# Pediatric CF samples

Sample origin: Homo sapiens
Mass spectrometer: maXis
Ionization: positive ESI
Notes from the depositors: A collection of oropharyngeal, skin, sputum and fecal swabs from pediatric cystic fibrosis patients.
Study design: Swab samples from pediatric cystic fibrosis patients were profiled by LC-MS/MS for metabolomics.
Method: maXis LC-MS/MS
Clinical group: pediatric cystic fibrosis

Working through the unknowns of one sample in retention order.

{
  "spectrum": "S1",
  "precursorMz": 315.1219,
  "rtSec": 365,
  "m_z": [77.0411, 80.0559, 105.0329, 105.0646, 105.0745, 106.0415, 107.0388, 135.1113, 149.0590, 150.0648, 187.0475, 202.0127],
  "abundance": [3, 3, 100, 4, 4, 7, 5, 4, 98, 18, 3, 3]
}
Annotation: [M+H]+ of C18H18O5, probably Diethylene glycol dibenzoate, O=C(OCCOCCOC(=O)c1ccccc1)c1ccccc1. Likely class: Benzene and substituted derivatives.
Chance of each structure for C18H18O5 [M+H]+: Diethylene glycol dibenzoate, O=C(OCCOCCOC(=O)c1ccccc1)c1ccccc1 (0.71); not listed (0.29)
Annotated peaks: 105.0329 C7H5O+ benzoyl; 149.0590 C9H9O2+ (*CCOC(=O)c1ccccc1)

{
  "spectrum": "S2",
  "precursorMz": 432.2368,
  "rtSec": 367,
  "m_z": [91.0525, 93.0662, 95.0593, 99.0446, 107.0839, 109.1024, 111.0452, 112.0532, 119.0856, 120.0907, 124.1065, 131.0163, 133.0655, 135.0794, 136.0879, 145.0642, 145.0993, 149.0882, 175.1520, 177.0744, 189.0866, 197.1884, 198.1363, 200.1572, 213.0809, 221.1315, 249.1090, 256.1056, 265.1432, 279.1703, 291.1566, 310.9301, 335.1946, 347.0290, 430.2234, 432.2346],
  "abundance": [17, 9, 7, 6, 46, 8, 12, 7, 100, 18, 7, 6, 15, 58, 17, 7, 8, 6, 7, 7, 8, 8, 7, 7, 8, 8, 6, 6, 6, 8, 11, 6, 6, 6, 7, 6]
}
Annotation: Tentative composition C24H34NO6+.
Annotated peaks: 99.0446 C5H7O2+; 119.0856 C9H11+; 135.0794 C9H11O+; 136.0879 C9H12O+•; 145.0642 C10H9O+; 177.0744 C7H13O5+; 197.1884 C13H25O+; 221.1315 C17H17+; 265.1432 C15H21O4+; 432.2346 C24H34NO6+ (precursor)

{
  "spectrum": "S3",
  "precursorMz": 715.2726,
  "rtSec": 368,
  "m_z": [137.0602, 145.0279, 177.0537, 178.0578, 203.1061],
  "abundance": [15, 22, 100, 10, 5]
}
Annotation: Tentative composition C40H43O12+. Likely class: Dibenzylbutane lignans.
Annotated peaks: 137.0602 C8H9O2+; 145.0279 C9H5O2+; 177.0537 C10H9O3+; 203.1061 C13H15O2+

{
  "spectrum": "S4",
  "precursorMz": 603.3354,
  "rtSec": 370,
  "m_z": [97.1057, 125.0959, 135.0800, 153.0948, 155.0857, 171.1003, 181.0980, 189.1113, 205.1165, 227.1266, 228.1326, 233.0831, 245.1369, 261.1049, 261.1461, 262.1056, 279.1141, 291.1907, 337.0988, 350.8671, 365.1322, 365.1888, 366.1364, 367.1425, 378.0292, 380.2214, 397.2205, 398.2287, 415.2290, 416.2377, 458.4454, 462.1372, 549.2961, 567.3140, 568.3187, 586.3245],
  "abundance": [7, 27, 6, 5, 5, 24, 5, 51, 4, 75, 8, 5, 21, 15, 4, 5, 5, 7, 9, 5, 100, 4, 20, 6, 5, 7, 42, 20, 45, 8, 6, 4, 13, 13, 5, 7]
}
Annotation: Ion formula C30H51O12+; adduct and structure open.
Annotated peaks: 125.0959 C8H13O+; 135.0800 C9H11O+; 155.0857 C12H11+; 171.1003 C9H15O3+; 189.1113 C9H17O4+; 227.1266 C12H19O4+; 245.1369 C12H21O5+; 397.2205 C21H33O7+; 398.2287 C21H34O7+•; 567.3140 C30H47O10+

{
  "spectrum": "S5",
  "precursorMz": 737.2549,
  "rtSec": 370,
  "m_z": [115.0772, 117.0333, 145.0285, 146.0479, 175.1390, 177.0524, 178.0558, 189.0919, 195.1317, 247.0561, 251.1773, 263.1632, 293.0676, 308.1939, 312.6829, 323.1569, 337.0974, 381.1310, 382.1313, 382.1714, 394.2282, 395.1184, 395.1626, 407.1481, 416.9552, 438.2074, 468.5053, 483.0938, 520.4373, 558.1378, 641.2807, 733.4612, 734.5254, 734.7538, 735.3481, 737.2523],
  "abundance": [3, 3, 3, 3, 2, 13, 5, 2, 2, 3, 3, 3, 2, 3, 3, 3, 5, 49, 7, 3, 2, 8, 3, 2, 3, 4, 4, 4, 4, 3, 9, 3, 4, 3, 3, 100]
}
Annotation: [M+Na]+ of C40H42O12; best candidate, uncertain: COc1cc(C=CC(=O)OCC(Cc2ccc(O)c(OC)c2)C(COC(=O)C=Cc2ccc(O)c(OC)c2)Cc2ccc(O)c(OC)c2)ccc1O. Likely class: Dibenzylbutane lignans. This ion alone may not settle the call.
Annotated peaks: 117.0333 C8H5O+; 145.0285 C9H5O2+; 177.0524 C8H10NaO3+; 247.0561 C11H12NaO5+; 263.1632 C16H23O3+; 395.1184 C15H23O12+; 407.1481 C24H23O6+; 737.2523 C40H42NaO12+ (precursor)

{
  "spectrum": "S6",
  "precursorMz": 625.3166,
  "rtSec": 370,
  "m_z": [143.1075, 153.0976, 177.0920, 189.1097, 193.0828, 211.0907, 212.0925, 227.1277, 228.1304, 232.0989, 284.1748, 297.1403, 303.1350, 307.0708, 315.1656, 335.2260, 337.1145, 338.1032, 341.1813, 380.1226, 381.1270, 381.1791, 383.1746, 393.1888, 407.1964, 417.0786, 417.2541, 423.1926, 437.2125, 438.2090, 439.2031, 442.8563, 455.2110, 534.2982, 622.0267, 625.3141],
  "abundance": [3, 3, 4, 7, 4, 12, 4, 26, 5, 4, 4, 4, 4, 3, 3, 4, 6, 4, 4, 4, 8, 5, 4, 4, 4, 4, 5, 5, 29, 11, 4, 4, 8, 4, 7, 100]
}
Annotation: Tentative composition C30H50NaO12+. This scan alone may not settle the call.

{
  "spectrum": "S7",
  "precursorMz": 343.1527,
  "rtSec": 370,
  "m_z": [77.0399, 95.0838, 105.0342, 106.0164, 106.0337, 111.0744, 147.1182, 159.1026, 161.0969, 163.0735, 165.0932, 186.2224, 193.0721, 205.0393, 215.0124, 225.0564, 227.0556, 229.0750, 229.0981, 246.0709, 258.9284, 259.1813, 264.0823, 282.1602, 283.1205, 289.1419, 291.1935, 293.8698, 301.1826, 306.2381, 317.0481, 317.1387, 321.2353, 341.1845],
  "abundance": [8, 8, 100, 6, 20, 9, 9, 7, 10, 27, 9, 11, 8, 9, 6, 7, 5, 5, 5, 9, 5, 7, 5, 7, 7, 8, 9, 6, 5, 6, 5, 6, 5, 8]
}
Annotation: Ion formula C20H23O5+; adduct and structure open.

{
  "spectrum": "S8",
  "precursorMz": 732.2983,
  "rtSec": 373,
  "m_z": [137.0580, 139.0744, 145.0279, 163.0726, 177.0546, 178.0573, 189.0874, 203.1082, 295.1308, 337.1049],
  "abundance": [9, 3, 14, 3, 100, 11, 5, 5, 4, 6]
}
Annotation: C40H46NO12+; most likely C40H42O12 as [M+NH4]+. No structure assigned.
Chance of each structure for C40H42O12 [M+NH4]+: COc1cc(C=CC(=O)OCC(Cc2ccc(O)c(OC)c2)C(COC(=O)C=Cc2ccc(O)c(OC)c2)Cc2ccc(O)c(OC)c2)ccc1O (0.30); COc1ccc(C=CC(=O)OCC(Cc2ccc(O)c(OC)c2)C(COC(=O)C=Cc2ccc(O)c(OC)c2)Cc2ccc(O)c(OC)c2)cc1O (0.18); COc1cc(C=CC(=O)Oc2ccc(CC(CO)C(CO)Cc3ccc(OC(=O)C=Cc4ccc(O)c(OC)c4)c(OC)c3)cc2OC)ccc1O (0.09); not listed (0.43)
Annotated peaks: 145.0279 C9H5O2+; 177.0546 C10H9O3+; 337.1049 C20H17O5+

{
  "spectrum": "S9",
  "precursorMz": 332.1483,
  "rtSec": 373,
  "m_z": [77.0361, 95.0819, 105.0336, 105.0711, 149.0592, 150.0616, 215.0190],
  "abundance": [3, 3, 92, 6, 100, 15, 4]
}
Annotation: Best structure, with high confidence: Diethylene glycol dibenzoate, O=C(OCCOCCOC(=O)c1ccccc1)c1ccccc1 (C18H18O5, [M+NH4]+). Likely class: Benzene and substituted derivatives. This scan alone may not settle the call.
Chance of each structure for C18H18O5 [M+NH4]+: Diethylene glycol dibenzoate, O=C(OCCOCCOC(=O)c1ccccc1)c1ccccc1 (0.91); not listed (0.09)
Annotated peaks: 105.0336 C7H5O+ benzoyl; 149.0592 C9H9O2+ (*CCOC(=O)c1ccccc1)

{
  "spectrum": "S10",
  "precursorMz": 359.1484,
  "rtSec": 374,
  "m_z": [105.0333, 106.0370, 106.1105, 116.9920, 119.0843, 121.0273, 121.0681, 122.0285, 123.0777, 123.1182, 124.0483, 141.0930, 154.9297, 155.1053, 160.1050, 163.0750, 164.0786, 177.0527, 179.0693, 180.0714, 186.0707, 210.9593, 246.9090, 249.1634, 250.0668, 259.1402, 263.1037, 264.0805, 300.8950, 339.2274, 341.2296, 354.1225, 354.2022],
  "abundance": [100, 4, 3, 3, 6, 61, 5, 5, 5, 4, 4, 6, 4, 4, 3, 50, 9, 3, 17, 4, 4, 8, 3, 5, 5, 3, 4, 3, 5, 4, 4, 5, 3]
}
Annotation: C20H23O6+; most likely C20H22O6 as [M+H]+. No structure assigned. This scan alone may not settle the call.
Annotated peaks: 105.0333 C7H5O+; 119.0843 C9H11+; 121.0273 C7H5O2+; 163.0750 C10H11O2+; 179.0693 C10H11O3+

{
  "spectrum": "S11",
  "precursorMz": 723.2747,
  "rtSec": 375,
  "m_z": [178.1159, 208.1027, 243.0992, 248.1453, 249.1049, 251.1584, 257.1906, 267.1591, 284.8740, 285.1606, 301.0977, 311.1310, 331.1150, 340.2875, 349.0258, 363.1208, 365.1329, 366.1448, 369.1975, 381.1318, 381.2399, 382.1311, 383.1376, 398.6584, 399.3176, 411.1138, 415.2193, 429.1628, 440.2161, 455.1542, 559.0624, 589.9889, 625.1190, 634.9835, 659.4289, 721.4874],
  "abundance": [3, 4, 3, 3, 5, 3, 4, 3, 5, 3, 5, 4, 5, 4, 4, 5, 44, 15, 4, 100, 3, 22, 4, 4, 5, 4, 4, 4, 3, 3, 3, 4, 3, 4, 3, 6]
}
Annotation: Tentative composition C40H44NaO11+.
Annotated peaks: 365.1329 C29H17+; 366.1448 C22H22O5+•; 381.1318 C22H21O6+; 382.1311 C27H19NaO+•

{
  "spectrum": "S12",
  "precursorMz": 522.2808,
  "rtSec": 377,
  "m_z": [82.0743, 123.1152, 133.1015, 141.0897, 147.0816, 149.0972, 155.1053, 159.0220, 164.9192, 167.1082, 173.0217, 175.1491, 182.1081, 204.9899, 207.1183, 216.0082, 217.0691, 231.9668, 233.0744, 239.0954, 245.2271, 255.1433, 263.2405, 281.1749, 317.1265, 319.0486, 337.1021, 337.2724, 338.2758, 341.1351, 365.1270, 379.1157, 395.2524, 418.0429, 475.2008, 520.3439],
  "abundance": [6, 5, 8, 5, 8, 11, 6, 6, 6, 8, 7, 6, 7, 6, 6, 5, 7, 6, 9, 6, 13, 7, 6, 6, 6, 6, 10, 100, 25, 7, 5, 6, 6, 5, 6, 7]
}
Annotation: A weak lead: LPS 18:2, C24H44NO9P, [M+H]+.
Annotated peaks: 133.1015 C10H13+; 141.0897 C8H13O2+; 155.1053 C9H15O2+; 204.9899 C6H6O6P+; 217.0691 C9H13O6+; 281.1749 C16H25O4+; 337.1021 C13H22O8P+; 337.2724 C21H37O3+; 341.1351 C13H26O8P+; 379.1157 C15H24O9P+; 395.2524 C19H40O6P+

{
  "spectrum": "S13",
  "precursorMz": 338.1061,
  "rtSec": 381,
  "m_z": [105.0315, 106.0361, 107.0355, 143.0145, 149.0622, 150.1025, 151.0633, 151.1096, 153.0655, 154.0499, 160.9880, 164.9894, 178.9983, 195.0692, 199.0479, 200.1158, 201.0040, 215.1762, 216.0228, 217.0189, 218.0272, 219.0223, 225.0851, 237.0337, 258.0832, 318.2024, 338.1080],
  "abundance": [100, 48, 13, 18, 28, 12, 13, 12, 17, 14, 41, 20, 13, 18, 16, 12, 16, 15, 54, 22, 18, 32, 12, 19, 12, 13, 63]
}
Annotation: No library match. No confident formula. Small ions: 154.0499 C7H8NO3+, 153.0655 C7H9N2O2+.

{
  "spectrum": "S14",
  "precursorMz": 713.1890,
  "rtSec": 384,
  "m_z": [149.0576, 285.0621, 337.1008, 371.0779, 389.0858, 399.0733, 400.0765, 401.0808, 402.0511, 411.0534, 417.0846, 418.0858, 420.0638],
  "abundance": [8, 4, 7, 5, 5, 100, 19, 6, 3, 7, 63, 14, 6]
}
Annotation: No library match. Tentative formulas, best first: C25H38N4O18P+ (100% of fragment height).

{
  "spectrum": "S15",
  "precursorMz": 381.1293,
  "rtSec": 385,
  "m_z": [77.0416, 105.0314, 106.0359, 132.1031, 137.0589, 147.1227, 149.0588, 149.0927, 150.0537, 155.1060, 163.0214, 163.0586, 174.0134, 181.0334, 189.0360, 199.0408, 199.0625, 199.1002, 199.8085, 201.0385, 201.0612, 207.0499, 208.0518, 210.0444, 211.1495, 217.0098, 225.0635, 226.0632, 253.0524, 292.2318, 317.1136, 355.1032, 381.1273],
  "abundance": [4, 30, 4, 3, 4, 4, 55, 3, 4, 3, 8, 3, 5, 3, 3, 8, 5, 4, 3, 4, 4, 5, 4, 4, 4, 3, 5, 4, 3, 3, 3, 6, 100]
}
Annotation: [M+Na]+ of C20H22O6, probably Triethylene glycol dibenzoate, O=C(OCCOCCOCCOC(=O)c1ccccc1)c1ccccc1. Likely class: Benzene and substituted derivatives.
Chance of each structure for C20H22O6 [M+Na]+: Triethylene glycol dibenzoate, O=C(OCCOCCOCCOC(=O)c1ccccc1)c1ccccc1 (0.72); 2-[2-[2-(2-benzoyloxyethoxy)ethoxy]ethyl]benzoic acid, O=C(OCCOCCOCCc1ccccc1C(=O)O)c1ccccc1 (0.09); not listed (0.19)
Annotated peaks: 105.0314 C5H6NaO+; 137.0589 C8H9O2+ (*COC(=O)c1ccccc1); 149.0588 C9H9O2+ (*CCOC(=O)c1ccccc1); 149.0927 C8H14NaO+; 155.1060 C9H15O2+; 163.0214 C3H8NaO6+; 189.0360 C5H10NaO6+; 201.0385 C8H9O6+; 217.0098 C9H6NaO5+; 317.1136 C19H18NaO3+; 381.1273 C20H22NaO6+ (precursor)

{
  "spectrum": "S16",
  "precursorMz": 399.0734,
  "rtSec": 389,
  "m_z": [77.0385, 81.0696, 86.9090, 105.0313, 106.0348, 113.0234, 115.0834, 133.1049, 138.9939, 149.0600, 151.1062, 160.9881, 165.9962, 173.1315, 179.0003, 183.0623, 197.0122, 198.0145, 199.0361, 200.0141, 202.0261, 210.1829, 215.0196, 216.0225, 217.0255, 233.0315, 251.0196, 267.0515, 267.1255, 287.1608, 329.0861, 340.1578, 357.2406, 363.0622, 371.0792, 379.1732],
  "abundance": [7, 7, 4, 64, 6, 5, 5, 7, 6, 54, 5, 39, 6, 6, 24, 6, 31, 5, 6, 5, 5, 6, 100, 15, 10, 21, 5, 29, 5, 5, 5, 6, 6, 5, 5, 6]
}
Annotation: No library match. No confident formula. Small ions: 173.1315 C13H17+, 113.0234 C5H5O3+, 81.0696 C6H9+, 77.0385 C6H5+.
